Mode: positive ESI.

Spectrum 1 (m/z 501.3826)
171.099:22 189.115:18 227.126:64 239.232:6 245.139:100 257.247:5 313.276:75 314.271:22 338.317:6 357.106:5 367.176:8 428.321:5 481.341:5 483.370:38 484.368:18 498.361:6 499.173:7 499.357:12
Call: Best ion formula, uncertain: C28H53O7+. This ion alone may not settle the call. Observed at 460 s.
Assigned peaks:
  483.370 C28H51O6+ loss of H2O
  313.276 C19H37O3+
  257.247 C16H33O2+
  245.139 C12H21O5+
  227.126 C12H19O4+

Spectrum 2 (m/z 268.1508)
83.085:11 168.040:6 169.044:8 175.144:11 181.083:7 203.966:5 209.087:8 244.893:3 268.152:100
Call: Best ion formula, uncertain: C12H23NNaO4+. This ion alone may not settle the call. Observed at 206 s.

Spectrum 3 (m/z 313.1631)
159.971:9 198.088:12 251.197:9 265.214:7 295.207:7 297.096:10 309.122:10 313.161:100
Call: Best ion formula, uncertain: C14H26NaO6+. This ion alone may not settle the call. Observed at 283 s.

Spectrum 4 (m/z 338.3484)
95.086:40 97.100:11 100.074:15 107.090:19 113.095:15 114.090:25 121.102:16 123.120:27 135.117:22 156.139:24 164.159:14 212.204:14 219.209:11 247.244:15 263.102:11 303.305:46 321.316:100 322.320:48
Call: Fragments with one fitting formula: 135.117 C10H15+, 97.100 C7H13+, 95.086 C7H11+. No confident formula. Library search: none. Observed at 500 s.

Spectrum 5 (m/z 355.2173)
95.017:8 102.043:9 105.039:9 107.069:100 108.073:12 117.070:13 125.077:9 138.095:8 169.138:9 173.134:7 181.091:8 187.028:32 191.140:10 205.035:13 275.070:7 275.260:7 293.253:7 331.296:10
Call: Best ion formula, uncertain: C16H35O6S+. A better scan would help confirm this. Observed at 355 s.

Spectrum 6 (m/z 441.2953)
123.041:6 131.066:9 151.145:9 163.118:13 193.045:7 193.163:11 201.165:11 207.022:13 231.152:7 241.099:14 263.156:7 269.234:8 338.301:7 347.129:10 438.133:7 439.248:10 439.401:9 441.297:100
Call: Best ion formula, uncertain: C26H42NaO4+. A better scan would help confirm this. Observed at 508 s.

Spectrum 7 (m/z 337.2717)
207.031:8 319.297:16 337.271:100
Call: Best ion formula, uncertain: C19H38NaO3+. This ion alone may not settle the call. Observed at 468 s.

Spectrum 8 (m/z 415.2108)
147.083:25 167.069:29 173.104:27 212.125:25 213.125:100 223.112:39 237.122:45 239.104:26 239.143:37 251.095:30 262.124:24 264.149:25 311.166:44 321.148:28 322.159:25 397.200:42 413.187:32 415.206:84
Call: Mass differences fit H2O to 397.200. No confident formula. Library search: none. Observed at 258 s.

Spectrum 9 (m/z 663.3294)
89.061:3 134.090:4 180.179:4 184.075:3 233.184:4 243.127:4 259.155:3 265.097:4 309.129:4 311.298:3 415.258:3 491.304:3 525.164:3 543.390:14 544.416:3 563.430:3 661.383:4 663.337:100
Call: Fragments with one fitting formula: 89.061 C4H9O2+. Often a marker: 89.061 (polyethylene glycol unit); isomers are possible. No confident formula. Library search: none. Observed at 373 s.

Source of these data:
Species: Homo sapiens
Instrument: maXis
Preparation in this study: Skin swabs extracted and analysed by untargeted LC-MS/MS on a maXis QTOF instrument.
Material: skin swab
Clinical group: healthy
Data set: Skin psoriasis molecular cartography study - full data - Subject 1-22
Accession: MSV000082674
